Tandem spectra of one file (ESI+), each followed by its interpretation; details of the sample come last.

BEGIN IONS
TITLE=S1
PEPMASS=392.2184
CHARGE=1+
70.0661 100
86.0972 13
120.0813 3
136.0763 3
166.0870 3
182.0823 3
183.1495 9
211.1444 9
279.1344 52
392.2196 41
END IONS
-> [M+H]+ of C20H29N3O5; a weak lead is Ile-Pro-Tyr, CCC(C)C(N)C(=O)N1CCCC1C(=O)NC(Cc1ccc(O)cc1)C(=O)O or something close to it. Confidence 0.53. RT = 1.3 min.
Annotated peaks: 70.0661: C4H8N+ | 86.0972: C5H12N+ | 183.1495: C10H19N2O+ | 211.1444: C11H19N2O2+ | 279.1344: C14H19N2O4+ | 392.2196: C20H30N3O5+ (precursor)
Ranked candidates for C20H29N3O5 [M+H]+: Ile-Pro-Tyr, CCC(C)C(N)C(=O)N1CCCC1C(=O)NC(Cc1ccc(O)cc1)C(=O)O 29% | Leu-Pro-Tyr, CC(C)CC(N)C(=O)N1CCCC1C(=O)NC(Cc1ccc(O)cc1)C(=O)O 15% | other 56%

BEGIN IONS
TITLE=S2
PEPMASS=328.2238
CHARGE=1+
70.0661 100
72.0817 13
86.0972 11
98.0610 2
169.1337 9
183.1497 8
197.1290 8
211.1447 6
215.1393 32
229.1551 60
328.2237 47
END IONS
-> [M+H]+ of C16H29N3O4; a weak lead is Diprotin B, CC(C)CC(NC(=O)C1CCCN1C(=O)C(N)C(C)C)C(=O)O or something close to it. Likely class: Carboxylic acids and derivatives. Confidence 0.52. RT = 1.3 min.
Annotated peaks: 70.0661: C4H8N+ | 72.0817: C4H10N+ | 86.0972: C5H12N+ | 169.1337: C9H17N2O+ | 183.1497: C10H19N2O+ | 197.1290: C10H17N2O2+ | 211.1447: C11H19N2O2+ | 215.1393: C10H19N2O3+ | 229.1551: C11H21N2O3+ (C5H9NO lost) | 328.2237: C16H30N3O4+ (precursor)
Ranked candidates for C16H29N3O4 [M+H]+: Diprotin B, CC(C)CC(NC(=O)C1CCCN1C(=O)C(N)C(C)C)C(=O)O 30% | CCC(C)C(NC(=O)C1CCCN1C(=O)C(N)C(C)C)C(=O)O 11% | other 59%

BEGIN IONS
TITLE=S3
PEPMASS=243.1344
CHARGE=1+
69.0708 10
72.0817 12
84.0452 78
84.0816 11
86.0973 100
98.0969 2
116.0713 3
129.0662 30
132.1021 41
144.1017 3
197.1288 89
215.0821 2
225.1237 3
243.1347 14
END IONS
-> Ion C11H19N2O4+, likely [M+H]+ of C11H18N2O4; structure open. Confidence 0.83. RT = 1.4 min.
Annotated peaks: 69.0708: C5H9+ | 72.0817: C4H10N+ | 84.0452: C4H6NO+ | 84.0816: C5H10N+ | 86.0973: C5H12N+ | 129.0662: C5H9N2O2+ | 132.1021: C6H14NO2+ | 197.1288: C10H17N2O2+ (CH2O2 lost) | 243.1347: C11H19N2O4+ (precursor)
Ranked candidates for C11H18N2O4 [M+H]+: 3-(5-butan-2-yl-3,6-dioxopiperazin-2-yl)propanoic acid, CCC(C)C1NC(=O)C(CCC(=O)O)NC1=O 7% | PyroglutamylIsoleucine, CCC(C)C(NC(=O)C1CCC(=O)N1)C(=O)O 6% | Pyroglutamylleucine, CC(C)CC(NC(=O)C1CCC(=O)N1)C(=O)O 5% | other 82%

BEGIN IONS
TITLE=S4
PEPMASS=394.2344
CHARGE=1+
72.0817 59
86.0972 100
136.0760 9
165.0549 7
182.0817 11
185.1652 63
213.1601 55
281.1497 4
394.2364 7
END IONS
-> [M+H]+ of C20H31N3O5; a weak lead is Leu-Val-Tyr, CC(C)CC(N)C(=O)NC(C(=O)NC(Cc1ccc(O)cc1)C(=O)O)C(C)C or something close to it. Confidence 0.52. RT = 1.4 min.
Annotated peaks: 72.0817: C4H10N+ | 86.0972: C5H12N+ | 136.0760: C8H10NO+ | 165.0549: C9H9O3+ | 182.0817: C9H12NO3+ | 185.1652: C10H21N2O+ | 213.1601: C11H21N2O2+ | 394.2364: C20H32N3O5+ (precursor)
Ranked candidates for C20H31N3O5 [M+H]+: Leu-Val-Tyr, CC(C)CC(N)C(=O)NC(C(=O)NC(Cc1ccc(O)cc1)C(=O)O)C(C)C 41% | Ile-Val-Tyr, CCC(C)C(N)C(=O)NC(C(=O)NC(Cc1ccc(O)cc1)C(=O)O)C(C)C 12% | other 47%

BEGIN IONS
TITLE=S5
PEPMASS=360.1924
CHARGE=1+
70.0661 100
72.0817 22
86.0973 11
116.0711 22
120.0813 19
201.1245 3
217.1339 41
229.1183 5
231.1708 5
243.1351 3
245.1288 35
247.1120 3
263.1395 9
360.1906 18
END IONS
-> Likely Pro-Phe-Pro, O=C(NC(Cc1ccccc1)C(=O)N1CCCC1C(=O)O)C1CCCN1 or a close isomer (C19H25N3O4, [M+H]+). Confidence 0.75. RT = 1.4 min.
Annotated peaks: 70.0661: C4H8N+ | 72.0817: C4H10N+ | 86.0973: C5H12N+ | 116.0711: C5H10NO2+ | 120.0813: C8H10N+ | 217.1339: C13H17N2O+ | 229.1183: C10H17N2O4+ | 245.1288: C14H17N2O2+ | 263.1395: C14H19N2O3+ (C5H7NO lost) | 360.1906: C19H26N3O4+ (precursor)
Ranked candidates for C19H25N3O4 [M+H]+: Pro-Phe-Pro, O=C(NC(Cc1ccccc1)C(=O)N1CCCC1C(=O)O)C1CCCN1 75% | Phe-Pro-Pro, NC(Cc1ccccc1)C(=O)N1CCCC1C(=O)N1CCCC1C(=O)O 5% | other 20%

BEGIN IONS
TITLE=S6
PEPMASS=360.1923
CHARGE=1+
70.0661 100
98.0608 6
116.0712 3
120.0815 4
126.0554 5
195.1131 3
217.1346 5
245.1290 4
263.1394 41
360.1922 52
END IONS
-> Likely Pro-Pro-Phe, O=C(O)C(Cc1ccccc1)NC(=O)C1CCCN1C(=O)C1CCCN1 or a close isomer (C19H25N3O4, [M+H]+). Likely class: Polypeptides. Confidence 0.73. RT = 1.4 min.
Annotated peaks: 70.0661: C4H8N+ | 98.0608: C5H8NO+ | 126.0554: C6H8NO2+ | 217.1346: C13H17N2O+ | 245.1290: C14H17N2O2+ | 263.1394: C14H19N2O3+ (C5H7NO lost) | 360.1922: C19H26N3O4+ (precursor)
Ranked candidates for C19H25N3O4 [M+H]+: Pro-Pro-Phe, O=C(O)C(Cc1ccccc1)NC(=O)C1CCCN1C(=O)C1CCCN1 73% | other 27%

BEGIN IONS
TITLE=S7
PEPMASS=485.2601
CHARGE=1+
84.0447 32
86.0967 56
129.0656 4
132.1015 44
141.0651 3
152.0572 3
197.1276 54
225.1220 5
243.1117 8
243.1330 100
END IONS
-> Tentative composition C22H37N4O8+. RT = 1.4 min

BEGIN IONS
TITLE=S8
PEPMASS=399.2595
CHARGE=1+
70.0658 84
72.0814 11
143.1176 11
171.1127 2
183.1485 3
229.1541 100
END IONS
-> [M+H]+ of C19H34N4O5; a weak lead is CCC(C)C(NC(=O)C1CCCN1C(=O)C(NC(=O)C(C)N)C(C)C)C(=O)O or something close to it. Confidence 0.52. RT = 1.4 min.
Annotated peaks: 70.0658: C4H8N+ | 72.0814: C4H10N+ | 143.1176: C7H15N2O+ | 229.1541: C11H21N2O3+
Ranked candidates for C19H34N4O5 [M+H]+: CCC(C)C(NC(=O)C1CCCN1C(=O)C(NC(=O)C(C)N)C(C)C)C(=O)O 36% | CC(C)CC(NC(=O)C1CCCN1C(=O)C(NC(=O)C(C)N)C(C)C)C(=O)O (in silico) 3% | other 61%

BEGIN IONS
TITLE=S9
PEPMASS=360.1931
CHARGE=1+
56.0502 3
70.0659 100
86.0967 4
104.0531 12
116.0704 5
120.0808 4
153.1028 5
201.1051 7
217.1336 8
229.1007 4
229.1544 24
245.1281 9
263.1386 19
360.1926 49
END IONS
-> [M+H]+ of C19H25N3O4; a weak lead is Pro-Pro-Phe, O=C(O)C(Cc1ccccc1)NC(=O)C1CCCN1C(=O)C1CCCN1 or something close to it. A better scan would help confirm this. Confidence 0.66. RT = 1.4 min.
Annotated peaks: 70.0659: C4H8N+ | 86.0967: C5H12N+ | 116.0704: C5H10NO2+ | 120.0808: C8H10N+ | 153.1028: C8H13N2O+ | 217.1336: C13H17N2O+ | 229.1007: C18H13+ | 229.1544: C11H21N2O3+ | 245.1281: C14H17N2O2+ | 263.1386: C14H19N2O3+ (C5H7NO lost) | 360.1926: C19H26N3O4+ (precursor)
Ranked candidates for C19H25N3O4 [M+H]+: Pro-Pro-Phe, O=C(O)C(Cc1ccccc1)NC(=O)C1CCCN1C(=O)C1CCCN1 66% | other 34%

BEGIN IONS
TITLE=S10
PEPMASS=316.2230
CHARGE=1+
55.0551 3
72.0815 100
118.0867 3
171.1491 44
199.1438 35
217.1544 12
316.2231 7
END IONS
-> Likely CC(C)C(N)C(=O)NC(C(=O)NC(C(=O)O)C(C)C)C(C)C or a close isomer (C15H29N3O4, [M+H]+). Confidence 0.76. RT = 1.4 min.
Annotated peaks: 72.0815: C4H10N+ | 171.1491: C9H19N2O+ | 199.1438: C10H19N2O2+ | 217.1544: C10H21N2O3+ (C5H9NO lost) | 316.2231: C15H30N3O4+ (precursor)
Ranked candidates for C15H29N3O4 [M+H]+: CC(C)C(N)C(=O)NC(C(=O)NC(C(=O)O)C(C)C)C(C)C 76% | other 24%

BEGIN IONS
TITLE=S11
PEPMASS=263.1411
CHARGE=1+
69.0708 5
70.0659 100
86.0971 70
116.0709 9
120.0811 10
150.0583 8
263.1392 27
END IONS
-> Ion C11H23N2O3S+, likely [M+H]+ of C11H22N2O3S; structure open. Likely class: Carboxylic acids and derivatives. Confidence 0.93. RT = 1.5 min.
Annotated peaks: 69.0708: C5H9+ | 70.0659: C4H8N+ | 86.0971: C5H12N+ | 116.0709: C5H10NO2+ | 120.0811: C8H10N+ | 150.0583: C5H12NO2S+
Ranked candidates for C11H22N2O3S [M+H]+: Leu-met, CSCCC(NC(=O)C(N)CC(C)C)C(=O)O 17% | H-Ile-Met-OH, CCC(C)C(N)C(=O)NC(CCSC)C(=O)O 7% | other 76%

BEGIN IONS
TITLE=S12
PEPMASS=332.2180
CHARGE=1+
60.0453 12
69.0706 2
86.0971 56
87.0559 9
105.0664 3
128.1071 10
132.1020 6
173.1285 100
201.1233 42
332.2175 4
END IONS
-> [M+H]+ of C15H29N3O5; a weak lead is Ser-Ile-Leu, CCC(C)C(NC(=O)C(N)CO)C(=O)NC(CC(C)C)C(=O)O or something close to it. Likely class: Carboxylic acids and derivatives. Confidence 0.51. RT = 1.5 min.
Annotated peaks: 60.0453: C2H6NO+ | 86.0971: C5H12N+ | 87.0559: C3H7N2O+ | 128.1071: C7H14NO+ | 132.1020: C6H14NO2+ | 173.1285: C8H17N2O2+ | 201.1233: C9H17N2O3+ | 332.2175: C15H30N3O5+ (precursor)
Ranked candidates for C15H29N3O5 [M+H]+: Ser-Ile-Ile, CCC(C)C(NC(=O)C(NC(=O)C(N)CO)C(C)CC)C(=O)O 16% | Ser-Ile-Leu, CCC(C)C(NC(=O)C(N)CO)C(=O)NC(CC(C)C)C(=O)O 10% | Ser-Leu-Leu, CC(C)CC(NC(=O)C(CC(C)C)NC(=O)C(N)CO)C(=O)O 4% | Ser-Leu-Ile, CCC(C)C(NC(=O)C(CC(C)C)NC(=O)C(N)CO)C(=O)O 4% | other 66%

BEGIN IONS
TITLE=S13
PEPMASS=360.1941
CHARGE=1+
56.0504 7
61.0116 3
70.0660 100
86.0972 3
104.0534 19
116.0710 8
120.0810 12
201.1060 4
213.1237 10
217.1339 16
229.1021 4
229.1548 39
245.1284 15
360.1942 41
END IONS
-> Ion C16H30N3O4S+, likely [M+H]+ of C16H29N3O4S; structure open. Confidence 0.89. RT = 1.5 min.
Annotated peaks: 56.0504: C3H6N+ | 70.0660: C4H8N+ | 104.0534: C4H10NS+ | 116.0710: C5H10NO2+ | 120.0810: C8H10N+ | 213.1237: C10H17N2O3+ | 217.1339: C13H17N2O+ | 229.1548: C11H21N2O3+ | 245.1284: C14H17N2O2+ | 360.1942: C16H30N3O4S+ (precursor)
Ranked candidates for C16H29N3O4S [M+H]+: Met-Pro-Leu, CSCCC(N)C(=O)N1CCCC1C(=O)NC(CC(C)C)C(=O)O 20% | Met-Pro-Ile, CCC(C)C(NC(=O)C1CCCN1C(=O)C(N)CCSC)C(=O)O 17% | other 63%

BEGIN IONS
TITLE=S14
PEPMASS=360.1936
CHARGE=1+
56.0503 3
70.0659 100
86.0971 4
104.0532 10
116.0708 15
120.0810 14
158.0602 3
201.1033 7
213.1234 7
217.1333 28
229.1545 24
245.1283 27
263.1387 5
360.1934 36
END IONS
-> Tentative composition C16H30N3O4S+. Possibly formed in the source. Confidence 0.78. RT = 1.5 min.
Annotated peaks: 70.0659: C4H8N+ | 86.0971: C5H12N+ | 104.0532: C4H10NS+ | 116.0708: C5H10NO2+ | 120.0810: C8H10N+ | 213.1234: C10H17N2O3+ | 217.1333: C13H17N2O+ | 229.1545: C11H21N2O3+ | 245.1283: C14H17N2O2+ | 263.1387: C14H19N2O3+ (C2H11NOS lost) | 360.1934: C16H30N3O4S+ (precursor)

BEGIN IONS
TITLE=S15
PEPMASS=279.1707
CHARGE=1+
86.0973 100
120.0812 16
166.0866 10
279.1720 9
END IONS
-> [M+H]+ of C15H22N2O3; a weak lead is H-Leu-Phe-OH, CC(C)CC(N)C(=O)NC(Cc1ccccc1)C(=O)O or something close to it. Confidence 0.53. RT = 1.6 min.
Annotated peaks: 86.0973: C5H12N+ | 120.0812: C8H10N+ | 166.0866: C9H12NO2+ | 279.1720: C15H23N2O3+ (precursor)
Ranked candidates for C15H22N2O3 [M+H]+: H-Leu-Phe-OH, CC(C)CC(N)C(=O)NC(Cc1ccccc1)C(=O)O 53% | H-Ile-Phe, CCC(C)C(N)C(=O)NC(Cc1ccccc1)C(=O)O 6% | other 41%

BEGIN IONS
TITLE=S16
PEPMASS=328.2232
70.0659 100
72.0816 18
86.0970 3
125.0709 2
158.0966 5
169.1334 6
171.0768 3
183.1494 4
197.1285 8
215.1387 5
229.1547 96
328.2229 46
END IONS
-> [M+H]+ of C16H29N3O4; a weak lead is Diprotin B, CC(C)CC(NC(=O)C1CCCN1C(=O)C(N)C(C)C)C(=O)O or something close to it. Confidence 0.52. RT = 1.6 min.
Annotated peaks: 70.0659: C4H8N+ | 72.0816: C4H10N+ | 158.0966: C11H12N+ | 169.1334: C9H17N2O+ | 197.1285: C10H17N2O2+ | 215.1387: C10H19N2O3+ | 229.1547: C11H21N2O3+ (C5H9NO lost) | 328.2229: C16H30N3O4+ (precursor)
Ranked candidates for C16H29N3O4 [M+H]+: Diprotin B, CC(C)CC(NC(=O)C1CCCN1C(=O)C(N)C(C)C)C(=O)O 30% | CCC(C)C(NC(=O)C1CCCN1C(=O)C(N)C(C)C)C(=O)O 11% | other 59%

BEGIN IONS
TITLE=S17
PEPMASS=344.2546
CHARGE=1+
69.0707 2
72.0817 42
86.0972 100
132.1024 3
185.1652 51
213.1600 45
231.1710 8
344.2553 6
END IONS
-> [M+H]+ of C17H33N3O4; a weak lead is Val-Leu-Ile, CCC(C)C(NC(=O)C(CC(C)C)NC(=O)C(N)C(C)C)C(=O)O or something close to it. Confidence 0.52. RT = 1.7 min.
Annotated peaks: 72.0817: C4H10N+ | 86.0972: C5H12N+ | 185.1652: C10H21N2O+ | 213.1600: C11H21N2O2+ | 231.1710: C11H23N2O3+ | 344.2553: C17H34N3O4+ (precursor)
Ranked candidates for C17H33N3O4 [M+H]+: Val-Ile-Ile, CCC(C)C(NC(=O)C(NC(=O)C(N)C(C)C)C(C)CC)C(=O)O 6% | Val-Ile-Leu, CCC(C)C(NC(=O)C(N)C(C)C)C(=O)NC(CC(C)C)C(=O)O 4% | Val-Leu-Ile, CCC(C)C(NC(=O)C(CC(C)C)NC(=O)C(N)C(C)C)C(=O)O 3% | other 87%

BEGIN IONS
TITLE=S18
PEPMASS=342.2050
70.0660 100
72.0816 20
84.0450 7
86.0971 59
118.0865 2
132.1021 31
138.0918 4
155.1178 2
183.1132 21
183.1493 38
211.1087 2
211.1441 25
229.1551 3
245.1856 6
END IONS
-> Low-mass fragments fit 132.1021 C6H14NO2+, 86.0971 C5H12N+, 84.0450 C4H6NO+. RT = 1.7 min

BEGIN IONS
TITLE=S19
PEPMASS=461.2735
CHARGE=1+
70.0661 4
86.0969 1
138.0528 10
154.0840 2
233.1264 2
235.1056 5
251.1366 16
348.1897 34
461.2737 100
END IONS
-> Ion C22H38N4NaO5+, likely [M+Na]+ of C22H38N4O5; structure open. Confidence 0.84. RT = 1.7 min.
Annotated peaks: 70.0661: C4H8N+ | 138.0528: C5H9NNaO2+ | 154.0840: C6H13NNaO2+ | 233.1264: C11H18N2NaO2+ | 235.1056: C10H16N2NaO3+ | 251.1366: C11H20N2NaO3+ | 348.1897: C16H27N3NaO4+ | 461.2737: C22H38N4NaO5+ (precursor)
Ranked candidates for C22H38N4O5 [M+Na]+: CC(C)CC(N)C(=O)N1CCCC1C(=O)N1CCCC1C(=O)NC(CC(C)C)C(=O)O 5% | CCC(C)C(N)C(=O)N1CCCC1C(=O)N1CCCC1C(=O)NC(C(=O)O)C(C)CC (in silico) 4% | CCC(C)C(N)C(=O)N1CCCC1C(=O)N1CCCC1C(=O)NC(CC(C)C)C(=O)O (in silico) 4% | other 87%

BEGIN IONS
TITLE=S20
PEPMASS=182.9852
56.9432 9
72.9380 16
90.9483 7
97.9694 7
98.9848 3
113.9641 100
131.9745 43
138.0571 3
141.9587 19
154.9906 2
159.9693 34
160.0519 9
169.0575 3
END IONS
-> Reads as inorganic or metal-containing ion. Confidence 0.80. RT = 1.7 min

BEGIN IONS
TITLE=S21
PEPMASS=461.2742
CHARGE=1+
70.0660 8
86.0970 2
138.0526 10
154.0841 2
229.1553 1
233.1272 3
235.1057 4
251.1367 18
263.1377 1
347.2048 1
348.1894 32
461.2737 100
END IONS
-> Ion C22H38N4NaO5+, likely [M+Na]+ of C22H38N4O5; structure open. Confidence 0.85. RT = 1.8 min.
Annotated peaks: 70.0660: C4H8N+ | 86.0970: C5H12N+ | 138.0526: C5H9NNaO2+ | 154.0841: C6H13NNaO2+ | 233.1272: C11H18N2NaO2+ | 235.1057: C10H16N2NaO3+ | 251.1367: C11H20N2NaO3+ | 348.1894: C16H27N3NaO4+ | 461.2737: C22H38N4NaO5+ (precursor)
Ranked candidates for C22H38N4O5 [M+Na]+: CC(C)CC(N)C(=O)N1CCCC1C(=O)N1CCCC1C(=O)NC(CC(C)C)C(=O)O 5% | CCC(C)C(N)C(=O)N1CCCC1C(=O)N1CCCC1C(=O)NC(C(=O)O)C(C)CC (in silico) 4% | CCC(C)C(N)C(=O)N1CCCC1C(=O)N1CCCC1C(=O)NC(CC(C)C)C(=O)O (in silico) 4% | other 87%

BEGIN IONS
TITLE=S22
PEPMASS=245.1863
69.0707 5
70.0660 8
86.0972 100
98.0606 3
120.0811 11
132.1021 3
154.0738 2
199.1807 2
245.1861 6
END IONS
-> [M+H]+ of C12H24N2O3; a weak lead is H-Leu-Ile-OH, CCC(C)C(NC(=O)C(N)CC(C)C)C(=O)O or something close to it. Likely class: Carboxylic acids and derivatives. Confidence 0.57. RT = 1.8 min.
Annotated peaks: 69.0707: C5H9+ | 70.0660: C4H8N+ | 86.0972: C5H12N+ | 120.0811: C8H10N+ | 245.1861: C12H25N2O3+ (precursor)

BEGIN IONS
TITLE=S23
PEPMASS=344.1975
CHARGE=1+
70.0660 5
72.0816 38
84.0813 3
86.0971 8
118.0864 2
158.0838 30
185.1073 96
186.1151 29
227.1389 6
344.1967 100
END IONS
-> Ion C19H26N3O3+, likely [M+H]+ of C19H25N3O3; structure open. A better scan would help confirm this. Confidence 0.90. RT = 1.8 min.
Annotated peaks: 70.0660: C4H8N+ | 72.0816: C4H10N+ | 86.0971: C5H12N+ | 158.0838: C10H10N2+• | 185.1073: C12H13N2+ | 186.1151: C12H14N2+• | 227.1389: C11H19N2O3+ | 344.1967: C19H26N3O3+ (precursor)
Ranked candidates for C19H25N3O3 [M+H]+: CCC(C)C(NC(=O)C1Cc2c([nH]c3ccccc23)C(C)N1)C(=O)O (in silico) 9% | CC(C)CC(NC(=O)C1Cc2c([nH]c3ccccc23)C(C)N1)C(=O)O (in silico) 3% | other 88%

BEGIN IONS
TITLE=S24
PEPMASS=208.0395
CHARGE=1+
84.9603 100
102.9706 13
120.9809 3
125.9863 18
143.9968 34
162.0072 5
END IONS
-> Likely calcium adduct ion: CaC7H10N3O2+. Confidence 0.80. RT = 1.8 min

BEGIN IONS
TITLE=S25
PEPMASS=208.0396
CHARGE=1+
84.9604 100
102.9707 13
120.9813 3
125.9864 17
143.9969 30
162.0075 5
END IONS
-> Likely calcium adduct ion: CaC7H10N3O2+. Confidence 0.80. RT = 1.9 min

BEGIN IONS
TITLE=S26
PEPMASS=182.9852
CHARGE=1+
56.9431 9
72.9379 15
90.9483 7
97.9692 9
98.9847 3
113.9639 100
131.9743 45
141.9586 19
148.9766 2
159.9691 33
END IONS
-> Reads as inorganic or metal-containing ion. Confidence 0.80. RT = 1.9 min

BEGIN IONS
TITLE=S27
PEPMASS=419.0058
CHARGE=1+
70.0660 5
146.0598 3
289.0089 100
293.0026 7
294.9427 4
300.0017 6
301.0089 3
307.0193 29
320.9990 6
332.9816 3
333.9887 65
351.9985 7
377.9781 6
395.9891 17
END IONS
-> Likely iron adduct ion: FeC17H15O9+. Confidence 0.53. RT = 1.9 min

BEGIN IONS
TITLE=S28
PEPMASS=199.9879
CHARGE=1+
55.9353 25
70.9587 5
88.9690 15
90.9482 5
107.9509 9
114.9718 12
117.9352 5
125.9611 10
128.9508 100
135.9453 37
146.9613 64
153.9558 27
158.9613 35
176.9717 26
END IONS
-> Reads as inorganic or metal-containing ion. Confidence 0.80. RT = 1.9 min

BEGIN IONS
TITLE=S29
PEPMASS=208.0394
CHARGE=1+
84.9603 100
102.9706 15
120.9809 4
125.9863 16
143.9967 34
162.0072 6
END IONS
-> Likely calcium adduct ion: CaC7H10N3O2+. Confidence 0.80. RT = 1.9 min

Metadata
MS platform: Q Exactive Focus
Preparation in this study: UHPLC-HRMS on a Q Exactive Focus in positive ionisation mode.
This injection: method: UHPLC-HRMS Q Exactive Focus positive mode; run type: pooled QC
Project: PA M1 PA14 dataset workshop material
